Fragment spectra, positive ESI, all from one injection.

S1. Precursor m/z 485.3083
57.0704:44[C4H9+] 71.0857:5[C5H11+] 87.0442:58[C4H7O2+] 89.0598:28[C4H9O2+] 103.0389:100[C4H7O3+] 103.0755:3 121.0314:2 121.0644:34[C8H9O+] 121.0854:3 131.0698:31[C6H11O3+] 133.0856:16[C6H13O3+] 135.0800:26[C9H11O+] 147.0648:5[C6H11O4+] 147.0799:12[C10H11O+] 149.0959:3 165.0576:3 165.0902:29[C10H13O2+] 175.0957:5[C8H15O4+] 177.0899:3 179.1058:26[C11H15O2+] 191.9726:3 209.1165:5[C12H17O3+] 215.0710:3 233.1889:24[C16H25O+] 241.1428:5[C13H21O4+] 253.0192:2 261.2228:2 277.1856:3 277.2143:21 278.1856:5 326.8927:3 439.8413:3 440.3059:5
Assignment: Tentatively CCCCCCCCc1ccc(OCCOCCOCCOCCOCCOCC(=O)O)cc1 or a related isomer (C26H44O8, [M+H]+). Retention 20.5 min.
Structure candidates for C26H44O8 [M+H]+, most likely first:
CC(C)(C)CC(C)(C)c1ccc(OCCOCCOCCOCCOCCOCC(=O)O)cc1 30%
CCCCCCCCc1ccc(OCCOCCOCCOCCOCCOCC(=O)O)cc1 29%
something else 41%

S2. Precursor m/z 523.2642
52.0372:2 57.0704:16[C4H9+] 67.0547:3[C5H7+] 69.0702:5[C5H9+] 71.0858:13[C5H11+] 81.0700:16[C6H9+] 83.0856:12[C6H11+] 85.1013:9[C6H13+] 89.0416:3 95.0857:23[C7H11+] 97.1011:4[C7H13+] 109.1010:12[C8H13+] 110.0000:2 123.1165:4[C9H15+] 184.0729:3[C9H12O4+•] 389.7604:2 523.2638:100[precursor]
Assignment: C26H44KO8+; most likely C26H44O8 as [M+K]+. No structure assigned. This ion alone may not settle the call. Retention 20.5 min.

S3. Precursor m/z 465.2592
57.0704:1[C4H9+] 58.0684:1 61.0333:1 66.9451:8 67.0545:6[C5H7+] 69.0702:2[C5H9+] 81.0699:2[C6H9+] 83.0857:2[C6H11+] 95.0854:2[C7H11+] 109.1012:12[C8H13+] 121.1008:4[C9H13+] 155.1056:1[C9H15O2+] 173.1158:4 215.2386:1 230.9151:1 345.9163:1 385.2899:15 465.2592:100[precursor]
Assignment: Tentative composition C24H42KO6+. This ion alone may not settle the call. Retention 20.5 min.

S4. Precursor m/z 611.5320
67.0546:2 70.0653:3 81.0699:2 83.0857:6[C6H11+] 84.0809:92[C5H10N+] 97.1014:3 106.0498:3 109.1011:2 115.0863:14[C5H11N2O+] 129.1018:100[C6H13N2O+] 130.0859:16[C6H12NO2+] 135.1162:2 145.0600:7[C5H9N2O3+] 147.1122:22[C6H15N2O2+] 155.0806:3 173.0912:3 223.2049:13[C15H27O+] 237.2207:2 252.2302:2 294.2773:3 347.3028:3 351.2980:8 352.2821:3 357.3083:8 365.3138:8 369.3100:26[C21H41N2O3+] 371.3247:3 383.3252:29[C22H43N2O3+] 387.3204:10[C21H43N2O4+] 401.3357:14[C22H45N2O4+] 611.5331:13[precursor]
Assignment: Tentatively 5-amino-2-(9-undecanoyloxyicosanoylamino)pentanoic acid, CCCCCCCCCCCC(CCCCCCCC(=O)NC(CCCN)C(=O)O)OC(=O)CCCCCCCCCC or a related isomer (C36H70N2O5, [M+H]+). Retention 20.5 min.

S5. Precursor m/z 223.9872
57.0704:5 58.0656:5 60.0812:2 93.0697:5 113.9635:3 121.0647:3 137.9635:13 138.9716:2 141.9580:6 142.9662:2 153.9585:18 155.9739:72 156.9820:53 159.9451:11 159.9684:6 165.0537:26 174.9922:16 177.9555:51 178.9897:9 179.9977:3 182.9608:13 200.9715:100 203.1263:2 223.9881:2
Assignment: Reads as inorganic or metal-containing ion. Retention 20.5 min.

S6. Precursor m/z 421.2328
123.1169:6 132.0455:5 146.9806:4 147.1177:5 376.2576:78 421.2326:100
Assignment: Ion formula C22H38KO5+; adduct and structure open. This ion alone may not settle the call. Retention 20.5 min.

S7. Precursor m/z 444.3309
55.0551:7[C4H7+] 57.0706:62[C4H9+ (piece *C(C)(C)C)] 83.0862:7[C6H11+] 89.0602:100 98.9846:4 101.0964:28[C6H13O+] 121.0648:52[C8H9O+] 133.0860:82 134.9098:4 143.0098:7 147.0806:6[C10H11O+] 165.0910:48[C10H13O2+] 177.1127:5 199.0726:72 209.1171:25[C12H17O3+] 226.8097:5 233.1902:22[C16H25O+ (piece *CCOc1ccc(C(C)(C)CC(C)(C)C)cc1)] 271.1537:4[C14H23O5+ loss of C10H23NO] 277.2163:22 299.1617:22 315.1793:60[C16H27O6+ (piece *c1ccc(OCCOCCOCCOCCOCCO)cc1)] 365.7946:5 392.4387:4
Assignment: Likely CC(C)(C)CC(C)(C)c1ccc(OCCOCCOCCOCCOCCO)cc1 (C24H42O6, [M+NH4]+). Class: Benzene and substituted derivatives. Retention 20.6 min.
Structure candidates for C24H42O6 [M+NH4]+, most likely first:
CC(C)(C)CC(C)(C)c1ccc(OCCOCCOCCOCCOCCO)cc1 74%
something else 26%

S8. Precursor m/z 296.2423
57.0340:7[C3H5O+] 59.0497:100[C3H7O+] 66.8907:18 89.0595:4[C4H9O2+] 101.1228:4 117.0909:40[C6H13O2+ loss of C8H21NO3] 155.8459:4 175.1323:5 199.8176:4 251.1854:17[C12H27O5+ loss of C2H7N]
Assignment: C14H34NO5+; most likely C14H30O5 as [M+NH4]+. No structure assigned. Retention 20.6 min.
Structure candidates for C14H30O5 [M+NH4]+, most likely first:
CCOCC(C)OCC(C)OCC(C)OCC(C)O 27%
2-[2-[2-(2-ethoxypropoxy)propoxy]propoxy]propan-1-ol, CCOC(C)COC(C)COC(C)COC(C)CO 8%
CCOCCCOCCCOCCCOCCCO (in silico) 3%
something else 62%

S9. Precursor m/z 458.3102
57.0704:66[C4H9+] 64.0497:4 67.9199:7 74.0967:45 75.1001:11 87.0442:94[C4H7O2+] 89.0599:40 100.1235:5 103.0388:100[C4H7O3+] 109.0650:5[C7H9O+] 121.0648:44[C8H9O+] 131.0699:25[C6H11O3+] 133.0850:6 135.0798:45[C9H11O+] 147.0646:7[C6H11O4+] 149.0952:12[C10H13O+] 165.0908:39[C10H13O2+] 177.0902:40[C11H13O2+] 179.1064:28[C11H15O2+] 197.1161:71[C11H17O3+] 209.1164:9[C12H17O3+] 233.1899:8[C16H25O+] 245.1893:7[C17H25O+] 265.1420:12 277.2155:11[C18H29O2+ loss of C6H15NO5] 366.2211:5
Assignment: Tentative composition C24H44NO7+. Retention 20.5 min.

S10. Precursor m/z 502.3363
57.0704:37[C4H9+] 59.0496:3 74.0968:13 87.0442:47[C4H7O2+] 89.0599:24[C4H9O2+] 103.0389:100[C4H7O3+] 121.0646:21[C8H9O+] 131.0699:42[C6H11O3+] 133.0855:21[C6H13O3+] 135.0801:14[C9H11O+] 147.0645:11[C6H11O4+] 147.0801:3 149.0954:3 163.0961:2 165.0903:31[C10H13O2+] 168.0142:2 175.0962:12[C8H15O4+] 177.0902:4[C11H13O2+] 179.1062:23[C11H15O2+] 191.0912:2 209.1163:12[C12H17O3+] 221.1175:7[C13H17O3+] 223.1324:2 233.1888:22[C16H25O+] 241.1427:29[C13H21O4+] 245.1884:3 277.2153:27[C18H29O2+] 309.1716:2 373.1819:2
Assignment: [M+NH4]+ of C26H44O8; best candidate, uncertain: CC(C)(C)CC(C)(C)c1ccc(OCCOCCOCCOCCOCCOCC(=O)O)cc1. Retention 20.5 min.
Structure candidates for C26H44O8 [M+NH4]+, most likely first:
CC(C)(C)CC(C)(C)c1ccc(OCCOCCOCCOCCOCCOCC(=O)O)cc1 57%
CCCCCCCCc1ccc(OCCOCCOCCOCCOCCOCC(=O)O)cc1 12%
CCCCCC(C)(C)c1ccc(OCCOCCOCCOCCOCCOCC(=O)O)cc1 3%
something else 28%

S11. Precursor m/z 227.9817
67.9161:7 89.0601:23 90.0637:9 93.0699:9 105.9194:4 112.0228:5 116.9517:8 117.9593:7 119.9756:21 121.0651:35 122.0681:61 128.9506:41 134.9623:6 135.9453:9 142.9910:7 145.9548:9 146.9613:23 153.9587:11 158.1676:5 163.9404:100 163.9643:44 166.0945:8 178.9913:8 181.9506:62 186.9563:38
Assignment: Reads as inorganic or metal-containing ion. Retention 20.6 min.

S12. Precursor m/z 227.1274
89.0601:29[C4H9O2+ loss of C8H10O2] 91.0546:2 93.0703:17[C7H9+ loss of C5H10O4] 95.0495:4 121.0649:100[C8H9O+ loss of C4H10O3] 133.0858:4 147.0804:2 165.0908:14[C10H13O2+ loss of C2H6O2]
Assignment: C12H19O4+; most likely C12H18O4 as [M+H]+. No structure assigned. Retention 20.6 min.
Structure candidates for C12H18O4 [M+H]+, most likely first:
2-[2-(2-phenoxyethoxy)ethoxy]ethanol, OCCOCCOCCOc1ccccc1 47%
something else 53%

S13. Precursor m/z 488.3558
57.0704:38[C4H9+ (piece *C(C)(C)C)] 87.0443:10[C4H7O2+] 89.0598:100 121.0644:37[C8H9O+] 133.0854:73 147.0793:11[C10H11O+] 149.0949:2 165.0903:55[C10H13O2+] 177.1116:16 209.1168:17[C12H17O3+] 233.1892:22[C16H25O+ (piece *CCOc1ccc(C(C)(C)CC(C)(C)C)cc1)] 271.1528:3 277.2148:44 315.1794:3 359.2046:18[C18H31O7+ (piece *c1ccc(OCCOCCOCCOCCOCCOCCO)cc1)] 401.1654:3 471.3301:2
Assignment: Likely CC(C)(C)CC(C)(C)c1ccc(OCCOCCOCCOCCOCCOCCO)cc1 (C26H46O7, [M+NH4]+). Class: Benzene and substituted derivatives. Retention 20.5 min.
Structure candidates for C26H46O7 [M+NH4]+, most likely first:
CC(C)(C)CC(C)(C)c1ccc(OCCOCCOCCOCCOCCOCCO)cc1 77%
something else 23%

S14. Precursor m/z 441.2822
57.0707:51[C4H9+] 66.0593:5 71.0863:10[C5H11+] 87.0446:79[C4H7O2+] 89.0600:45 103.0393:100[C4H7O3+] 109.0650:10[C7H9O+] 121.0285:12[C7H5O2+] 121.0650:54[C8H9O+] 133.0644:8[C9H9O+] 135.0808:48[C9H11O+] 147.0654:7[C6H11O4+] 149.0957:13[C10H13O+] 165.0912:32[C10H13O2+] 177.0907:13[C11H13O2+] 179.1069:12[C11H15O2+] 197.1164:25[C11H17O3+] 229.0890:6 233.1892:9[C16H25O+] 274.1518:5 302.0349:6 347.0912:7 396.2842:8 409.1056:12
Assignment: Tentatively CCCCCCCCc1ccc(OCCOCCOCCOCCOCC(=O)O)cc1 or a related isomer (C24H40O7, [M+H]+). Retention 20.6 min.
Structure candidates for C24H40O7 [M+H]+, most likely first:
CCCCCCCCc1ccc(OCCOCCOCCOCCOCC(=O)O)cc1 29%
CCCCCC(C)(C)c1ccc(OCCOCCOCCOCCOCC(=O)O)cc1 4%
CC(C)(C)CC(C)(C)c1ccc(OCCOCCOCCOCCOCC(=O)O)cc1 (in silico) 3%
something else 64%

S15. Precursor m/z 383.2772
57.0704:68[C4H9+ (piece *C(C)(C)C)] 67.9187:3 89.0599:77 93.0700:3 121.0645:100[C8H9O+] 133.0856:34 147.0796:8[C10H11O+] 165.0903:68[C10H13O2+] 177.1117:3 209.1155:14 227.1268:2 233.1889:9[C16H25O+ (piece *CCOc1ccc(C(C)(C)CC(C)(C)C)cc1)] 271.1525:26[C14H23O5+ (piece *c1ccc(OCCOCCOCCOCCO)cc1)] 277.2150:4[C18H29O2+ (piece *CCOCCOc1ccc(C(C)(C)CC(C)(C)C)cc1)]
Assignment: Likely Triton X-45(n=4), CC(C)(C)CC(C)(C)c1ccc(OCCOCCOCCOCCO)cc1 (C22H38O5, [M+H]+). Class: Benzene and substituted derivatives. Retention 20.5 min.
Structure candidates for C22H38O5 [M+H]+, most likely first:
Triton X-45(n=4), CC(C)(C)CC(C)(C)c1ccc(OCCOCCOCCOCCO)cc1 77%
something else 23%

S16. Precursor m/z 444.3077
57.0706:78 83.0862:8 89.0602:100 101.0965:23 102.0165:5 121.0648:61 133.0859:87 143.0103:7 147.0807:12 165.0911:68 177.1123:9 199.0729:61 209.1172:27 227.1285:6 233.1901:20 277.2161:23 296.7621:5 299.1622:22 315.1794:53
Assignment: Small ions: 165.0911 C10H13O2+, 133.0859 C6H13O3+, 121.0648 C8H9O+, 101.0965 C6H13O+, 89.0602 C4H9O2+. Commonly read as 133.0859 (polyethylene glycol unit), 89.0602 (polyethylene glycol unit), though other structures fit. Retention 20.6 min.

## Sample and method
Organism or sample type: Maribacter dokdonensis
Mass spectrometer: Q Exactive Plus
Preparation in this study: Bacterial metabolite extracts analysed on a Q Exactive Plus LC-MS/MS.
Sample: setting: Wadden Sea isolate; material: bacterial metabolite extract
Study: microbeMASST submission MPI Bremen
Keywords: Bacteria, Metabolite extract
MassIVE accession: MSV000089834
